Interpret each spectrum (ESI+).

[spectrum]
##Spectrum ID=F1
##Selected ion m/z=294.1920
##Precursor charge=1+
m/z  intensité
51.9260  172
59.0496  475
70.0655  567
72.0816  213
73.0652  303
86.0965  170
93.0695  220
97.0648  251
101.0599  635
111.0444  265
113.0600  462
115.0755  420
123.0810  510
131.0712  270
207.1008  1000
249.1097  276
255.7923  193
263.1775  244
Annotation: Tentative composition C13H28NO6+. Another ion of the same compound would help confirm this. Confidence 0.56. tR 149 s.
Peak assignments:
m/z 59.0496 C3H7O+
m/z 70.0655 C4H8N+
m/z 72.0816 C4H10N+
m/z 73.0652 C4H9O+
m/z 86.0965 C5H12N+
m/z 93.0695 C7H9+
m/z 97.0648 C6H9O+
m/z 101.0599 C5H9O2+
m/z 111.0444 C6H7O2+
m/z 113.0600 C6H9O2+
m/z 115.0755 C6H11O2+
m/z 123.0810 C8H11O+
m/z 131.0712 C6H11O3+

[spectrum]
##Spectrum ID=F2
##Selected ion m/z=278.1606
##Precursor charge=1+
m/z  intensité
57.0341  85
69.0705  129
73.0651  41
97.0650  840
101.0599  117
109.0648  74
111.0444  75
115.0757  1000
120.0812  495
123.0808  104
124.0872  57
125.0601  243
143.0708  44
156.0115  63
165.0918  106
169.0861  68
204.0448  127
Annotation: Tentative composition C12H24NO6+. A better scan would help confirm this. Confidence 0.88. tR 152 s.
Peak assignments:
m/z 57.0341 C3H5O+
m/z 69.0705 C5H9+
m/z 73.0651 C4H9O+
m/z 97.0650 C6H9O+
m/z 101.0599 C5H9O2+
m/z 109.0648 C7H9O+
m/z 111.0444 C6H7O2+
m/z 115.0757 C6H11O2+
m/z 123.0808 C8H11O+
m/z 125.0601 C7H9O2+
m/z 143.0708 C7H11O3+
m/z 165.0918 C10H13O2+
m/z 169.0861 C9H13O3+

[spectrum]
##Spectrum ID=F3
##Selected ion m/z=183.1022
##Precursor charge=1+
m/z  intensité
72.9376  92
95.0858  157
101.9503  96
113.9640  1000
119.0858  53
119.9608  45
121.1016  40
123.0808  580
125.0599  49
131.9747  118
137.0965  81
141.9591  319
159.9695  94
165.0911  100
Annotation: Likely formula C10H14O3 ([M+H]+, ion C10H15O3+). Much of the strong signal is not assigned to this ion. tR 149 s.

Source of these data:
Organism: Homo sapiens
MS platform: Q Exactive
Preparation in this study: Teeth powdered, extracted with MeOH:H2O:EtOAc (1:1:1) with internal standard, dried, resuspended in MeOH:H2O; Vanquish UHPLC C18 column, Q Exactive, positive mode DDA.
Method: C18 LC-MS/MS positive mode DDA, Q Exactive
Material: tooth crown (enamel and dentin)
Treatment: hydrogen peroxide bleaching
Data set: phase 3 300 human teeth samples
Repository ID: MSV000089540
